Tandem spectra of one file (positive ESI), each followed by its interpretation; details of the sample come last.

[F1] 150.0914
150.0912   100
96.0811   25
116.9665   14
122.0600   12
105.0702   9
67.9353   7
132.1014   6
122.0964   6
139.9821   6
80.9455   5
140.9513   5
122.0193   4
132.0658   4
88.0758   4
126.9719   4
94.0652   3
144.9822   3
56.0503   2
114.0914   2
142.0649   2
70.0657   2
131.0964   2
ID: Neutral losses: CO to 122.0964, C2H4 to 122.0600, CH3NO to 105.0702. Assigned ions: 122.0964 C8H12N+, 122.0600 C7H8NO+, 105.0702 C8H9+, 96.0811 C6H10N+. Best ion formula, uncertain: C9H12NO+. RT 199 s.

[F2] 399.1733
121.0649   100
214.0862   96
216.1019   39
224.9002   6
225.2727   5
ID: Tentative formulas, best first: C22H27N2O3S+ (85% of fragment height). If right, neutral C22H26N2O3S, [M+H]+. Under C22H27N2O3S+: peaks explained: 216.1019 C13H14NO2+, 214.0862 C13H12NO2+, 121.0649 C8H9O+. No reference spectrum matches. RT 193 s.

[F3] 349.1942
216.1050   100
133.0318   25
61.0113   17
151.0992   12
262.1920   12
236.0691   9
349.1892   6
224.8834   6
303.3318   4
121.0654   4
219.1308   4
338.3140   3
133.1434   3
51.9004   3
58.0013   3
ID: Tentative formulas, best first: C19H29N2O2S+ (46% of fragment height). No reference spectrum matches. RT 193 s.

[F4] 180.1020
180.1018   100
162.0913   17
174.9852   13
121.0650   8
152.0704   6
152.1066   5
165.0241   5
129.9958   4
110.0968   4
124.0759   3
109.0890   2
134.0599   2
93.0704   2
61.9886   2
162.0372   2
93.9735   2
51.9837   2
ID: Neutral losses: H2O to 162.0913, CO to 152.1066, C2H4 to 152.0704, C2H6O to 134.0599. Main product ions: 162.0913 C10H12NO+, 152.1066 C9H14NO+, 152.0704 C8H10NO2+, 124.0759 C7H10NO+, 121.0650 C8H9O+, 110.0968 C7H12N+. C10H14NO2+; most likely C10H13NO2 as [M+H]+. No structure assigned. Estimated probability 0.82. RT 209 s.

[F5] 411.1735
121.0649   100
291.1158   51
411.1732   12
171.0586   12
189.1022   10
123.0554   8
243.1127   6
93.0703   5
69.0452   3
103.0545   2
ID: Peaks explained: 291.1158 C15H19N2O2S+, 121.0649 C8H9O+. Best ion formula, uncertain: C23H27N2O3S+. Estimated probability 0.55. RT 197 s.
Possible structures for C23H27N2O3S [M]+ (probability): CSCCC(=O)c1n(CCc2ccc(O)cc2)cc[n+]1CCc1ccc(O)cc1 (in silico): 0.14; none of these: 0.86

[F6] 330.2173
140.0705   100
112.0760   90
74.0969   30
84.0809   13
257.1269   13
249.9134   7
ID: Assigned ions: 140.0705 C7H10NO2+, 112.0760 C6H10NO+. Best ion formula, uncertain: C19H28N3O2+. Estimated probability 0.53. RT 198 s.
Possible structures for C19H27N3O2 [M+H]+ (probability): O=C(CN1CCCCC1=O)NCC(c1ccccc1)N1CCCC1: 0.13; none of these: 0.87

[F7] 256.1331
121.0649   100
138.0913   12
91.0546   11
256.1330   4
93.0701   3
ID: Assigned ions: 138.0913 C8H12NO+, 121.0649 C8H9O+, 91.0546 C7H7+. [M+H]+ of C16H17NO2; best candidate, uncertain: N-[2-(4-hydroxyphenyl)ethyl]-2-phenylacetamide, O=C(Cc1ccccc1)NCCc1ccc(O)cc1. Estimated probability 0.68. RT 211 s.
Possible structures for C16H17NO2 [M+H]+ (probability): N-[2-(4-hydroxyphenyl)ethyl]-2-phenylacetamide, O=C(Cc1ccccc1)NCCc1ccc(O)cc1: 0.68; none of these: 0.32

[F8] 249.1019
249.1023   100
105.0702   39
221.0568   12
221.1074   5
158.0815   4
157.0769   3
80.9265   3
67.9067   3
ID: Neutral losses: CO to 221.1074. Main product ions: 221.1074 C15H13N2+, 157.0769 C10H9N2+, 105.0702 C8H9+. Best ion formula, uncertain: C16H13N2O+. Estimated probability 0.87. RT 211 s.

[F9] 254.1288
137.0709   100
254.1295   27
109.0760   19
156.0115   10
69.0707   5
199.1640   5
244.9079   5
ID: Main product ions: 137.0709 C7H9N2O+, 109.0760 C6H9N2+, 69.0707 C5H9+. Best ion formula, uncertain: C15H16N3O+. Estimated probability 0.53. RT 204 s.

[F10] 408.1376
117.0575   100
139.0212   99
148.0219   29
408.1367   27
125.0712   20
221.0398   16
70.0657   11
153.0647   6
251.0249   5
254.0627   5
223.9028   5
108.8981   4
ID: Fragments with one fitting formula: 125.0712 C6H9N2O+, 70.0657 C4H8N+. Formula: undetermined. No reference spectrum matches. RT 213 s.

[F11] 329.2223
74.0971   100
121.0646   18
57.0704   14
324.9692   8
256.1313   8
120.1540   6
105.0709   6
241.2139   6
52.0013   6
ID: Fragment formulas: 121.0646 C8H9O+, 105.0709 C8H9+, 74.0971 C4H12N+, 57.0704 C4H9+. C20H29N2O2+; most likely C20H28N2O2 as [M+H]+. No structure assigned. Estimated probability 0.72. RT 211 s.

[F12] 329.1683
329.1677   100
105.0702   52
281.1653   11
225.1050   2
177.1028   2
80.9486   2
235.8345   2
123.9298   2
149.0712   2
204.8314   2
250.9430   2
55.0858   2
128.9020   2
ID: Neutral losses: CH4S to 281.1653. Fragment formulas: 281.1653 C18H21N2O+, 105.0702 C8H9+. C19H25N2OS+; most likely C19H24N2OS as [M+H]+. No structure assigned. Estimated probability 0.81. RT 215 s.

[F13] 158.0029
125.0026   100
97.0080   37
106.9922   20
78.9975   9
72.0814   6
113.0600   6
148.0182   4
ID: Formula: undetermined. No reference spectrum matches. RT 201 s.

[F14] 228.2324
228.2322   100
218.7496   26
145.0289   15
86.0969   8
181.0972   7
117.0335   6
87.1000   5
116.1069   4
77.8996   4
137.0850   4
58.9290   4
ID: Best ion formula, uncertain: C14H30NO+. This scan alone may not settle the call. RT 202 s.

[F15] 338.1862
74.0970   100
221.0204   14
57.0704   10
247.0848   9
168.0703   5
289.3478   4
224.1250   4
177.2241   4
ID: Fragments: 74.0970 C4H12N+, 57.0704 C4H9+. Best ion formula, uncertain: C20H24N3O2+. Estimated probability 0.82. RT 203 s.
Possible structures for C20H23N3O2 [M+H]+ (probability): CCN(CC)Cc1cc(N=CC2C(=O)Nc3ccccc32)ccc1O: 0.14; none of these: 0.86

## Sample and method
Source: Escherichia coli
MS platform: Q Exactive HF
Preparation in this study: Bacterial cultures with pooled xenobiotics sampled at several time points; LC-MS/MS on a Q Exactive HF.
Sample: time: time point 9; method: Q Exactive HF
Dataset: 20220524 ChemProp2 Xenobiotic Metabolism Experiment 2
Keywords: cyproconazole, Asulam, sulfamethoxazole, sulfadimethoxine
